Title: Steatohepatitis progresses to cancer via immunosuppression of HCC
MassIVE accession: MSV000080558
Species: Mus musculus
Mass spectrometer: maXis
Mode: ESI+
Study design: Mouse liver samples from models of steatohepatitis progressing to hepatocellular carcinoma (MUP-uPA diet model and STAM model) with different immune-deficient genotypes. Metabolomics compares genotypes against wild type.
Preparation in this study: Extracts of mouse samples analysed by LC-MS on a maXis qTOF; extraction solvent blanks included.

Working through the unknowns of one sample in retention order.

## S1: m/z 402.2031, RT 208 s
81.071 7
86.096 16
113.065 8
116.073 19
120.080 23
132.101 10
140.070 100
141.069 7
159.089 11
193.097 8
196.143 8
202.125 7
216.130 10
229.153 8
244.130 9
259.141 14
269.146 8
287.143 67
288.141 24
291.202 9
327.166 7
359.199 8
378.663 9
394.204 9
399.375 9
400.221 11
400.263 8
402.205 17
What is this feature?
Ion formula probably C21H28N3O5+. (p = 0.58).
Peaks:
  402.205 = precursor
  229.153 = C11H21N2O3+ (C10H7NO2 lost)
  196.143 = C10H18N3O+
  193.097 = C10H13N2O2+
  141.069 = C11H9+
  140.070 = C7H10NO2+
  132.101 = C6H14NO2+
  120.080 = C8H10N+
  86.096 = C5H12N+
Chance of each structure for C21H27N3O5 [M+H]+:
  CC(=O)N1CCCC1C(=O)NC(Cc1ccccc1)C(=O)N1CCCC1C(=O)O (in silico), p=11%
  something else, p=89%

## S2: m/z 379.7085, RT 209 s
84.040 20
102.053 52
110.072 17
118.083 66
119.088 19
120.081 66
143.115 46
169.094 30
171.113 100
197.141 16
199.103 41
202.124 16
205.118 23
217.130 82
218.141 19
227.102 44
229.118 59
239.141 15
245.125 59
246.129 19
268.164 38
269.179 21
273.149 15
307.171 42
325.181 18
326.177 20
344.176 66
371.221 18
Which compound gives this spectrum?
Small ions: 120.081 C8H10N+.

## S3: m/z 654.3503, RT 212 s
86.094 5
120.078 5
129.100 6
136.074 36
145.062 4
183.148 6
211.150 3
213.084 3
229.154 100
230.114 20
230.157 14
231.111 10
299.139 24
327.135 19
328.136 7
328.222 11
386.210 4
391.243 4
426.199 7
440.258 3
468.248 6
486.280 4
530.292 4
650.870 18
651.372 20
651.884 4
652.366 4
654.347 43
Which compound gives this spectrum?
Ion formula probably C34H48N5O8+. (p = 0.83).
Peaks:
  654.347 = precursor
  468.248 = C26H34N3O5+ (C8H14N2O3 lost)
  328.222 = C16H30N3O4+
  327.135 = C21H17N3O+•
  299.139 = C17H19N2O3+
  231.111 = C13H15N2O2+
  229.154 = C11H21N2O3+
  183.148 = C10H19N2O+
  136.074 = C8H10NO+
Chance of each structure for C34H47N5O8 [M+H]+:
  CC(C)CC(NC(=O)C1CCCN1C(=O)C(NC(=O)C(Cc1ccc(O)cc1)NC(=O)C(N)Cc1ccc(O)cc1)C(C)C)C(=O)O, p=31%
  something else, p=69%

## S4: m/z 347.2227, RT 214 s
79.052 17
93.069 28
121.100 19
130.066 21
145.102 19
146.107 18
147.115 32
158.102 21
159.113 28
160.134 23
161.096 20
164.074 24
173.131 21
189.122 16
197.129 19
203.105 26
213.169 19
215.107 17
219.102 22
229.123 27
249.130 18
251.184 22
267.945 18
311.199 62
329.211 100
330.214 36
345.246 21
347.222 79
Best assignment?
Ion formula probably C21H31O4+.

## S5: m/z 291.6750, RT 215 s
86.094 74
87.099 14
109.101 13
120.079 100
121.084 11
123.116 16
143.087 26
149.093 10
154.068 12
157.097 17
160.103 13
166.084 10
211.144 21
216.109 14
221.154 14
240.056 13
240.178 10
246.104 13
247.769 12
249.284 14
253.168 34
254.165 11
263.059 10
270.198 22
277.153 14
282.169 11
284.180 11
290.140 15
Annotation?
No confident match or formula.

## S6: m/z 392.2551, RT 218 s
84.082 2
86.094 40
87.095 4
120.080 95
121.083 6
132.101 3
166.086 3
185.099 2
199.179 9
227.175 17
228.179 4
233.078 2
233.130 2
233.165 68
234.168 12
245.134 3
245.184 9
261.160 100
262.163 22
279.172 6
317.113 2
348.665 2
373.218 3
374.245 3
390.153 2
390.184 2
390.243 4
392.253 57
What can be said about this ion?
The ion is C21H34N3O4+. Class: Polypeptides. (p = 1.00).
Peaks:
  392.253 = precursor
  233.165 = C14H21N2O+ (C7H13NO3 lost)
  227.175 = C12H23N2O2+ (C9H11NO2 lost)
  199.179 = C11H23N2O+ (C10H11NO3 lost)
  120.080 = C8H10N+

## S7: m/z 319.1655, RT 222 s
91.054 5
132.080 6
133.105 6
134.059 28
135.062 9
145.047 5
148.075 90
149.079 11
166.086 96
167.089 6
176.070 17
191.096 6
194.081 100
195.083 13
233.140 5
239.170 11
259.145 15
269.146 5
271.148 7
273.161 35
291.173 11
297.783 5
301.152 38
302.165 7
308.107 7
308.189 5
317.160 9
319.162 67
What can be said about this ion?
Ion formula probably C17H23N2O4+. This scan alone may not settle the call. (p = 0.88).
Peaks:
  194.081 = C10H12NO3+ (C7H11NO lost)
  176.070 = C10H10NO2+ (C7H13NO2 lost)
  166.086 = C9H12NO2+ (C8H11NO2 lost)
  148.075 = C9H10NO+ (C8H13NO3 lost)
  134.059 = C8H8NO+ (C9H15NO3 lost)
  132.080 = C9H10N+ (C8H13NO4 lost)
  91.054 = C7H7+
Chance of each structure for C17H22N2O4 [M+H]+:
  CCc1c(Cc2[nH]c(C(=O)O)c(C)c2CC)[nH]c(C(=O)O)c1C, p=12%
  something else, p=88%

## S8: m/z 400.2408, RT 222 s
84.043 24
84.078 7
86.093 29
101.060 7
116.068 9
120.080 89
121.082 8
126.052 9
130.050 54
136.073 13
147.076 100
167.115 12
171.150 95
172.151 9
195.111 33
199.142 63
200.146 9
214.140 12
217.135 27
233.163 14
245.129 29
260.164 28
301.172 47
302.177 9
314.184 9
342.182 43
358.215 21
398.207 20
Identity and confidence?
Small ions: 147.076 C5H11N2O3+, 130.050 C5H8NO3+, 120.080 C8H10N+.

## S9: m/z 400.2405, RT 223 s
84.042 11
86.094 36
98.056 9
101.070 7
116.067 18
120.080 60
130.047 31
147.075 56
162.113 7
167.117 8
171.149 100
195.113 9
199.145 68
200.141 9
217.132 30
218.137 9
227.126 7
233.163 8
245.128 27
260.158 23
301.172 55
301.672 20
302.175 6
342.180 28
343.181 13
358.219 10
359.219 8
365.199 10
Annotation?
Small ions: 171.149 C9H19N2O+, 162.113 C7H16NO3+, 147.075 C5H11N2O3+, 120.080 C8H10N+, 101.070 C4H9N2O+.

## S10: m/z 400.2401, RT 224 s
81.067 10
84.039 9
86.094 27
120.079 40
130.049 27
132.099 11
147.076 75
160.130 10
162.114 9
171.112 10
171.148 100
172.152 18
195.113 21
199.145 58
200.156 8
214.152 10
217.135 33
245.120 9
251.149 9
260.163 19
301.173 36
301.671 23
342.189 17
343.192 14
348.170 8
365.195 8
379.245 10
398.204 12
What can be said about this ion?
Small ions: 147.076 C5H11N2O3+, 130.049 C5H8NO3+.

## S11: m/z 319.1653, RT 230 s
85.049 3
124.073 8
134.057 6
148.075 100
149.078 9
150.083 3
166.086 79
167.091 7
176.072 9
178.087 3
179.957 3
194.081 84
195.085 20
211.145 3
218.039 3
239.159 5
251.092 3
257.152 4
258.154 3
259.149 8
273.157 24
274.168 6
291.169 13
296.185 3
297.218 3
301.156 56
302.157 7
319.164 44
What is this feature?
C17H23N2O4+; most likely C17H22N2O4 as [M+H]+. No structure assigned. This scan alone may not settle the call. (p = 0.77).
Peaks:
  319.164 = precursor
  291.169 = C16H23N2O3+ (CO lost)
  194.081 = C10H12NO3+ (C7H11NO lost)
  166.086 = C9H12NO2+ (C8H11NO2 lost)
  148.075 = C9H10NO+ (C8H13NO3 lost)
Chance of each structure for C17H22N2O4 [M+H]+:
  CCc1c(Cc2[nH]c(C(=O)O)c(C)c2CC)[nH]c(C(=O)O)c1C, p=19%
  something else, p=81%

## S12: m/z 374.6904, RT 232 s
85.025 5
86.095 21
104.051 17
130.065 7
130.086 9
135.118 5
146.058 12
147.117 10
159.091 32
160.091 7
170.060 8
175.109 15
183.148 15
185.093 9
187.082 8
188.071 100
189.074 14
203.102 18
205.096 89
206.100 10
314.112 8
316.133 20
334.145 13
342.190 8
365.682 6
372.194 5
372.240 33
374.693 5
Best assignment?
Small ions: 159.091 C10H11N2+, 130.086 C6H12NO2+, 130.065 C9H8N+.

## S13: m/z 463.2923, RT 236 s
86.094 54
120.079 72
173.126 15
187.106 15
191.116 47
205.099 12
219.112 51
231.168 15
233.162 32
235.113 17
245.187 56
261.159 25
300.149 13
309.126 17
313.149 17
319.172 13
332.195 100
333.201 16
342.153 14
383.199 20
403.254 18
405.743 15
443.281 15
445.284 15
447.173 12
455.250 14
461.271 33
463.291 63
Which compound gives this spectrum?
Ion formula probably C24H39N4O5+.

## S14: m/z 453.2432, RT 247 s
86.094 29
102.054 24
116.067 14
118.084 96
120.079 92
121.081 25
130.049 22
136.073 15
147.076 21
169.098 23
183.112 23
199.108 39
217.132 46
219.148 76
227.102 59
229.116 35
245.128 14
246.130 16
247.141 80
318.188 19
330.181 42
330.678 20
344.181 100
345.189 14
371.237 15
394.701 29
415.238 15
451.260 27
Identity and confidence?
Small ions: 147.076 C5H11N2O3+, 130.049 C5H8NO3+, 102.054 C4H8NO2+.

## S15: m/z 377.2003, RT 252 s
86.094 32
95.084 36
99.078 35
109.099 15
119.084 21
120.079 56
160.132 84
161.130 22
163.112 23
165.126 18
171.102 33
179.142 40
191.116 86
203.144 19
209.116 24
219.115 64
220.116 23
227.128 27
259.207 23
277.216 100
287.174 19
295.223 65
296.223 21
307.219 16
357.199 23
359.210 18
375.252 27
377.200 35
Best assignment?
Small ions: 163.112 C11H15O+.

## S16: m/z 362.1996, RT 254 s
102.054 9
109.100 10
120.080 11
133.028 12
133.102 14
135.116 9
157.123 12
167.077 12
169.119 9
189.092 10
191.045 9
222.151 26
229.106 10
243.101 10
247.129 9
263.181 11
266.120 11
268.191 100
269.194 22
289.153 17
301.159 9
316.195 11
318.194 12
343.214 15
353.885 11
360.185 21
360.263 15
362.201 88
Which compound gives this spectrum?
Small ions: 135.116 C10H15+, 120.080 C8H10N+, 109.100 C8H13+.

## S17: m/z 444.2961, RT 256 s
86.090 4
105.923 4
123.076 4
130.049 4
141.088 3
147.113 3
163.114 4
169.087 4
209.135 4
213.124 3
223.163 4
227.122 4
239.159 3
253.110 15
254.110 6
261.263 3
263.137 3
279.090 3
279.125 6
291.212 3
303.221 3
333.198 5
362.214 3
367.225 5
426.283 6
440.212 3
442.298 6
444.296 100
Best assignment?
Neutral losses: H2O to 426.283. Small ions: 147.113 C6H15N2O2+, 130.049 C5H8NO3+.

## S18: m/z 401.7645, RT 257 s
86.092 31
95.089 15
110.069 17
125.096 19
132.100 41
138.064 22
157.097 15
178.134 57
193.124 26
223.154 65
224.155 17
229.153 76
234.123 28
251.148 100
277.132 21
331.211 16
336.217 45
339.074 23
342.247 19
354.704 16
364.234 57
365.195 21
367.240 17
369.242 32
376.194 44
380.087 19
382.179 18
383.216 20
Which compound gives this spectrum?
Small ions: 157.097 C7H13N2O2+, 125.096 C8H13O+.

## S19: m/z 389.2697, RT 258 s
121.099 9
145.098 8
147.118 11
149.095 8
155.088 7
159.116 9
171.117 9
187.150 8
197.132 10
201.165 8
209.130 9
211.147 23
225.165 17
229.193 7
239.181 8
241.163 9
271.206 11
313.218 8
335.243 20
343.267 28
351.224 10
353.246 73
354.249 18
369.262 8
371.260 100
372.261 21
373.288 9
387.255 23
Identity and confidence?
The ion is C24H37O4+. This scan alone may not settle the call.
